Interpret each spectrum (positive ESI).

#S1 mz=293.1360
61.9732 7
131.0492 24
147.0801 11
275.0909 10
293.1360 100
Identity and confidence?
Ion formula probably C14H22NaO5+. This ion alone may not settle the call. Eluted at 169 s.
Peak assignments: 131.0492 = C9H7O+; 147.0801 = C10H11O+; 293.1360 = C14H22NaO5+ precursor

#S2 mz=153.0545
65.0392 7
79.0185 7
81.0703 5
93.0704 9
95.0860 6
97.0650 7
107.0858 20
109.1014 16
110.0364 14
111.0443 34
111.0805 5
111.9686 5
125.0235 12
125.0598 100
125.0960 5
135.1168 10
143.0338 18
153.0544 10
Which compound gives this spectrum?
Likely formula C8H8O3 ([M+H]+, ion C8H9O3+). Eluted at 171 s.
Peak assignments: 65.0392 = C5H5+ loss of C3H4O3; 79.0185 = C5H3O+ loss of C3H6O2; 81.0703 = C6H9+ loss of C2O3; 97.0650 = C6H9O+ loss of C2O2; 110.0364 = C6H6O2+•; 111.0443 = C6H7O2+ loss of C2H2O; 125.0235 = C6H5O3+ loss of C2H4; 125.0598 = C7H9O2+ loss of CO; 153.0544 = C8H9O3+ precursor

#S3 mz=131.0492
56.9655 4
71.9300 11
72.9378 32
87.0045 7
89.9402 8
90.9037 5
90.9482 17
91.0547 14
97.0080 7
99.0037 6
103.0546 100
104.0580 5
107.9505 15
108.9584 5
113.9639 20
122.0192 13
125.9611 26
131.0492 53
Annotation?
The ion is C9H7O+. Eluted at 174 s.

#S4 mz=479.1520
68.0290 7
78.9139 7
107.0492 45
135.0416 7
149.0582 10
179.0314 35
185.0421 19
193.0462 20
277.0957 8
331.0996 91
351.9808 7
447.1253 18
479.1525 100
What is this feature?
Likely formula C21H28O11 ([M+Na]+, ion C21H28NaO11+). Eluted at 178 s.

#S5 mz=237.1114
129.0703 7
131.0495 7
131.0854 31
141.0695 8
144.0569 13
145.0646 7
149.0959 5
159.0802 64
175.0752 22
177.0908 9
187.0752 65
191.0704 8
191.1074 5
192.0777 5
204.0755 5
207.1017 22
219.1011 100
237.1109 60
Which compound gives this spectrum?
Neutral losses: H2O to 219.1011, CH2O to 207.1017. Small ions: 131.0854 C10H11+, 129.0703 C10H9+. No confident formula. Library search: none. Eluted at 181 s.

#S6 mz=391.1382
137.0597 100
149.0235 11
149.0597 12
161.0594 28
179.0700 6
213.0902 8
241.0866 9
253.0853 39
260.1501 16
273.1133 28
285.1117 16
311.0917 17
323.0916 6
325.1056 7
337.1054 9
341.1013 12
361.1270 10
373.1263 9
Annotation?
Likely formula C20H22O8 ([M+H]+, ion C20H23O8+). Eluted at 182 s.
Possible structures for C20H22O8 [M+H]+ (probability): COc1cc(C2Oc3c(OC)cc(C(=O)C(O)CO)cc3C2CO)ccc1O: 0.14; not listed: 0.86
Peak assignments: 137.0597 = C8H9O2+; 149.0235 = C8H5O3+; 149.0597 = C9H9O2+; 161.0594 = C10H9O2+; 179.0700 = C10H11O3+; 241.0866 = C15H13O3+; 273.1133 = C16H17O4+; 311.0917 = C18H15O5+ loss of C2H8O3; 323.0916 = C19H15O5+ loss of CH8O3

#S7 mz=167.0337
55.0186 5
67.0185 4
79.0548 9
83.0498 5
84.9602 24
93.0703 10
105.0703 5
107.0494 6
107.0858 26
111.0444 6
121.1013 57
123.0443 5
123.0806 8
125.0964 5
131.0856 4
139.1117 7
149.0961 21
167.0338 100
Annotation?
Ion formula probably C8H7O4+. This ion alone may not settle the call. Eluted at 184 s.

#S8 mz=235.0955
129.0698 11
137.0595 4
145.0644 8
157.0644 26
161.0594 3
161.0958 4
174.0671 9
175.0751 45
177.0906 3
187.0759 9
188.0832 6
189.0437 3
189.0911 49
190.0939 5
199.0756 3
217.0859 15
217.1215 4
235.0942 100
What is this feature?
Neutral losses: H2O to 217.0859, CH2O2 to 189.0911, C2H4O2 to 175.0751. Small ions: 129.0698 C10H9+. No confident formula. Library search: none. Eluted at 184 s.

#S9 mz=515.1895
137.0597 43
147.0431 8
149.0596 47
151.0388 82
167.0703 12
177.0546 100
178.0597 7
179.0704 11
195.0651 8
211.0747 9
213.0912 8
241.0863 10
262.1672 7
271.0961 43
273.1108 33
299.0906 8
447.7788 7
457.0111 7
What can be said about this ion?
Likely formula C27H30O10 ([M+H]+, ion C27H31O10+). Eluted at 184 s.
Possible structures for C27H30O10 [M+H]+ (probability): COc1cc(C(CO)C(=O)c2ccc(OC(CO)C(O)c3ccc(O)c(OC)c3)c(OC)c2)ccc1O: 0.34; not listed: 0.66
Peak assignments: 137.0597 = C8H9O2+; 149.0596 = C9H9O2+; 151.0388 = C8H7O3+; 167.0703 = C9H11O3+; 177.0546 = C10H9O3+; 179.0704 = C10H11O3+; 195.0651 = C10H11O4+; 213.0912 = C14H13O2+; 241.0863 = C15H13O3+

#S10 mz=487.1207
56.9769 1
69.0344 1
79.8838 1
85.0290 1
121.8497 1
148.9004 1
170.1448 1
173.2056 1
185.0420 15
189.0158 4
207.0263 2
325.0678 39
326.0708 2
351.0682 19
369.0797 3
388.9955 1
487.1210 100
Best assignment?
The ion is C22H24NaO11+. Eluted at 185 s.

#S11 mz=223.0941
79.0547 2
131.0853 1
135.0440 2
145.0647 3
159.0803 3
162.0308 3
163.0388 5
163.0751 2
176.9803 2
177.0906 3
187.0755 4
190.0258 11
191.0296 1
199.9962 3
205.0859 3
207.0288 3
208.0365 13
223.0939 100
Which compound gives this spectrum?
Ion formula probably C10H16NaO4+. This ion alone may not settle the call. Eluted at 185 s.

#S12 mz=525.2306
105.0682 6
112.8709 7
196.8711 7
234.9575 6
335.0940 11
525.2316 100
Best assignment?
Ion formula probably C24H38NaO11+. Eluted at 185 s.

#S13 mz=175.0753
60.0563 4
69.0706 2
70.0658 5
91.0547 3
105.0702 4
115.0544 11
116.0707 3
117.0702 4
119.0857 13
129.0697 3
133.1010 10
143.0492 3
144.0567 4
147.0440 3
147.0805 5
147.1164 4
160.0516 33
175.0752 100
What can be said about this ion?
Neutral losses: CO to 147.0805, C2H4O2 to 115.0544. Small ions: 129.0697 C10H9+, 119.0857 C9H11+, 117.0702 C9H9+, 115.0544 C9H7+, 105.0702 C8H9+, 91.0547 C7H7+, 70.0658 C4H8N+. No confident formula. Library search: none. Eluted at 187 s.

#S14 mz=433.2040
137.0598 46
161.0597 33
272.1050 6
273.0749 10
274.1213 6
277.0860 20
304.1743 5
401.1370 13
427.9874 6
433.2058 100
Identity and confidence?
Likely formula C18H34O10 ([M+Na]+, ion C18H34NaO10+). This ion alone may not settle the call. Eluted at 188 s.
Peak assignments: 137.0598 = C8H9O2+; 161.0597 = C10H9O2+; 433.2058 = C18H34NaO10+ precursor

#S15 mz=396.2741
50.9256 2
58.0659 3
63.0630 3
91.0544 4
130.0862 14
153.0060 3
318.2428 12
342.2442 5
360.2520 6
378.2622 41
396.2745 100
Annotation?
Likely formula C22H37NO5 ([M+H]+, ion C22H38NO5+). Eluted at 189 s.

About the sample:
Instrument: Q Exactive
Sample: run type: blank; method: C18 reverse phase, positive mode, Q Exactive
Title: ONR Primary - Stool and Plasma
Accession: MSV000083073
